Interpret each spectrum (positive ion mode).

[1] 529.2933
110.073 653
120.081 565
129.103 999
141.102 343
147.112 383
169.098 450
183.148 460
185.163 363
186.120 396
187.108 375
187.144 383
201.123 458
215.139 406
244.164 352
No confident match or formula. RT 3.1 min.

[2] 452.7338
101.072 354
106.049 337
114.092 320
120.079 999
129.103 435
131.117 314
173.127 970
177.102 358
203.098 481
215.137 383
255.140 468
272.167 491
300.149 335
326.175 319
Fragments with one fitting formula: 106.049 C3H8NO3+, 101.072 C4H9N2O+. RT 2.3 min.

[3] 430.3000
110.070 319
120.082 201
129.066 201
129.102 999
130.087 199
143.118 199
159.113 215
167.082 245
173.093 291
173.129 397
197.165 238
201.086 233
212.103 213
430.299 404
Fragments with one fitting formula: 130.087 C6H12NO2+. RT 2.9 min.

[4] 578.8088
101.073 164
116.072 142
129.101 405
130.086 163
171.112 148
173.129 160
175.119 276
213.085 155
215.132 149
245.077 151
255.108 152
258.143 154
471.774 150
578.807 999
Fragments with one fitting formula: 116.072 C5H10NO2+. RT 3.1 min.

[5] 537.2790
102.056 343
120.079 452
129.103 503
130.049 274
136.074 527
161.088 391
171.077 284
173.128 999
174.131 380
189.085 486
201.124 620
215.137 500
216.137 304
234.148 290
Fragments with one fitting formula: 102.056 C4H8NO2+. RT 3.0 min.

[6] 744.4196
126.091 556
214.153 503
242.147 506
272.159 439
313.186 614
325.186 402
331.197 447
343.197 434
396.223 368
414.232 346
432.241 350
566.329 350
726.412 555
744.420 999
Mass differences fit H2O to 726.412. Tentative formulas, best first: C43H58N3O8+, score 0.10. RT 2.7 min.

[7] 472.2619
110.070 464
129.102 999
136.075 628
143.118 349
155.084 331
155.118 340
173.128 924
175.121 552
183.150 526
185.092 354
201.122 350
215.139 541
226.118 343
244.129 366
Not annotated. RT 3.1 min.

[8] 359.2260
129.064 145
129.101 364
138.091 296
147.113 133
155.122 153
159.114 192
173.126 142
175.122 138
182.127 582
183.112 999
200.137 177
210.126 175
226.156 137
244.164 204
Best ion formula, uncertain: C16H31N4O5+. This scan alone may not settle the call. (p = 0.56). RT 2.2 min.
Ranked candidates for C16H30N4O5 [M+H]+: Gln-Val-Leu, CC(C)CC(NC(=O)C(NC(=O)C(N)CCC(N)=O)C(C)C)C(=O)O 0.20 | Gln-Val-Ile, CCC(C)C(NC(=O)C(NC(=O)C(N)CCC(N)=O)C(C)C)C(=O)O 0.06 | something else 0.74
Peak formulas, by exact mass: 129.064: C5H9N2O2+ | 138.091: C8H12NO+ | 147.113: C6H15N2O2+ | 175.122: C11H15N2+ | 182.127: C9H16N3O+ | 183.112: C9H15N2O2+ | 200.137: C9H18N3O2+ | 210.126: C15H16N+ | 244.164: C11H22N3O3+

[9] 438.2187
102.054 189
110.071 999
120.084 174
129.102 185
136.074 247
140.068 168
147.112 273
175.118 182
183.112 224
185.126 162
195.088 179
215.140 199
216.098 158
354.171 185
Fragments with one fitting formula: 147.112 C6H15N2O2+, 102.054 C4H8NO2+. RT 2.4 min.

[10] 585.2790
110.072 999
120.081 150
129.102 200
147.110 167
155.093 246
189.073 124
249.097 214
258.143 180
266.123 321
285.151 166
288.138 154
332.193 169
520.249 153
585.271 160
No confident match or formula. RT 2.7 min.

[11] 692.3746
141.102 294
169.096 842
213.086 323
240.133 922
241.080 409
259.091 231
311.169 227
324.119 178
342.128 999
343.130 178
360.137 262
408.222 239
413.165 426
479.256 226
Unknown. RT 3.0 min.

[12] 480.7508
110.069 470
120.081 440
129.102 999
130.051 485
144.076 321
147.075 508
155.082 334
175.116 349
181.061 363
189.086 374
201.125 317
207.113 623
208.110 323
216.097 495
Fragments with one fitting formula: 147.075 C5H11N2O3+. RT 2.3 min.

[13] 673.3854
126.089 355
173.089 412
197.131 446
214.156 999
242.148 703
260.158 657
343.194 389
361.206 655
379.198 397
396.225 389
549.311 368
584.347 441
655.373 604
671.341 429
Mass differences fit H2O to 655.373. RT 2.4 min.

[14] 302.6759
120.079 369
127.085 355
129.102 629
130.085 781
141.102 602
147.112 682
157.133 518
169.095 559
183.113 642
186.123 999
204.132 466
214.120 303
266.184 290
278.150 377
Not annotated. RT 2.1 min.

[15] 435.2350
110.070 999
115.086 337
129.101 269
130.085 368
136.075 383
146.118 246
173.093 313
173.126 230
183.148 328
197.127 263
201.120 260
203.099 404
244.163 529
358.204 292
Fragments with one fitting formula: 146.118 C7H16NO2+, 115.086 C5H11N2O+. RT 2.3 min.

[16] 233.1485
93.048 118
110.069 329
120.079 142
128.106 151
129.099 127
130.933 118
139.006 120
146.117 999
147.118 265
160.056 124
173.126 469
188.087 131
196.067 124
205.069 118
Best ion formula, uncertain: C10H21N2O4+. Much of the strong signal is not assigned to this ion. RT 1.9 min.

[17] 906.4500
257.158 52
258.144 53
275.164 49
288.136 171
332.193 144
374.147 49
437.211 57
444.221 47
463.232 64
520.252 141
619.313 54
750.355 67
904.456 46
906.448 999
Unassigned. RT 3.0 min.

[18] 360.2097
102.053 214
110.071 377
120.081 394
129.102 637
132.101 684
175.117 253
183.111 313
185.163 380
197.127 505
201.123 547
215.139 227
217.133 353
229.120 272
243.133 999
Likely formula C16H29N3O6 ([M+H]+, ion C16H30N3O6+). This scan alone may not settle the call. (p = 0.89). RT 3.0 min.
Ranked candidates for C16H29N3O6 [M+H]+: Val-Glu-Leu, CC(C)CC(NC(=O)C(CCC(=O)O)NC(=O)C(N)C(C)C)C(=O)O 0.05 | Val-Glu-Ile, CCC(C)C(NC(=O)C(CCC(=O)O)NC(=O)C(N)C(C)C)C(=O)O 0.05 | Glu-Val-Leu, CC(C)CC(NC(=O)C(NC(=O)C(N)CCC(=O)O)C(C)C)C(=O)O 0.04 | Glu-Val-Ile, CCC(C)C(NC(=O)C(NC(=O)C(N)CCC(=O)O)C(C)C)C(=O)O 0.04 | something else 0.82
Peak formulas, by exact mass: 110.071: C5H8N3+ | 132.101: C6H14NO2+ | 183.111: C9H15N2O2+ | 185.163: C10H21N2O+ | 197.127: C10H17N2O2+ | 201.123: C9H17N2O3+ | 215.139: C10H19N2O3+ | 217.133: C13H17N2O+ | 243.133: C11H19N2O4+

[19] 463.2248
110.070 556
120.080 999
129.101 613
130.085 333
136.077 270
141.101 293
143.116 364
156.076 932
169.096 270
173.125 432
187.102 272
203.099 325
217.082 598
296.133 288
Not annotated. RT 2.8 min.

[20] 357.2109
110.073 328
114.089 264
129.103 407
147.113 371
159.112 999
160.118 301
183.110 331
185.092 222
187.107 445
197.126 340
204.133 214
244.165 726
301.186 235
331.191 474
No annotation. RT 2.0 min.

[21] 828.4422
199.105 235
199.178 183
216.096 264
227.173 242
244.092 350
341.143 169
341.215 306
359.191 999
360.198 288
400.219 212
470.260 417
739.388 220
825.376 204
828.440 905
No confident match or formula. RT 3.0 min.

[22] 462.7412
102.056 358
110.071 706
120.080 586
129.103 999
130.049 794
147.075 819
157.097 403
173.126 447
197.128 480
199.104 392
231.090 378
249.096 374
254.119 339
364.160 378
Fragments with one fitting formula: 147.075 C5H11N2O3+, 102.056 C4H8NO2+. RT 2.5 min.

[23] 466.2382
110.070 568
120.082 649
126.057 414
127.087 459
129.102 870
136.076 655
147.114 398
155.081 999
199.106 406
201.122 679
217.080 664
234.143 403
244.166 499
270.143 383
No annotation. RT 2.6 min.

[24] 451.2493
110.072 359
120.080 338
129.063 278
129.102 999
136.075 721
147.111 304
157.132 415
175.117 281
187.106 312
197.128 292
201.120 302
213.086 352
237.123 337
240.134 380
Fragments with one fitting formula: 147.111 C6H15N2O2+. RT 3.0 min.

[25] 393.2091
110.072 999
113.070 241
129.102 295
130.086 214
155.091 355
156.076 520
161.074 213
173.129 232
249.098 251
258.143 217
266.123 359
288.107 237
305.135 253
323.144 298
Unassigned. RT 2.7 min.

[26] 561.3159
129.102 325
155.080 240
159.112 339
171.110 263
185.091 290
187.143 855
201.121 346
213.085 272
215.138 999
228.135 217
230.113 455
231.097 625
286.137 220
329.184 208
Tentative formulas, best first: C30H45N2O8+, score 0.08. RT 2.7 min.

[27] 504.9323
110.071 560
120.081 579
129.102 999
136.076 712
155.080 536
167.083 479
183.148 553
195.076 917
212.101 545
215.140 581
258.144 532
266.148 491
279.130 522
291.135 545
No confident match or formula. RT 3.0 min.

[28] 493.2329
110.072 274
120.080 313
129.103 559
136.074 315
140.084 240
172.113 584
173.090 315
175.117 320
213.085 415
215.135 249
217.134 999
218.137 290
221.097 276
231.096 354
Best ion formula, uncertain: C20H37N4O8S+. This scan alone may not settle the call. (p = 0.57). RT 2.2 min.
Peak formulas, by exact mass: 172.113: C12H14N+ | 175.117: C6H15N4O2+ | 213.085: C9H13N2O4+ | 217.134: C13H17N2O+

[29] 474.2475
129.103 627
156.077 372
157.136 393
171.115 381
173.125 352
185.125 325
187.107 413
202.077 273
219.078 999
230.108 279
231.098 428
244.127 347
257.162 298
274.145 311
Unassigned. RT 2.4 min.

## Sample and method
Sample origin: Mus musculus
MS platform: maXis
Preparation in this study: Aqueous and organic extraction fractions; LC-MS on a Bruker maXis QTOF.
Study design: Control mouse dataset with aqueous (A) and organic (B) extraction fractions of numbered samples, plus chow, stool, control and QC samples. Runs are triplicate injections of each sample.
Run details: extract: aqueous
Project: Mouse dataset
MassIVE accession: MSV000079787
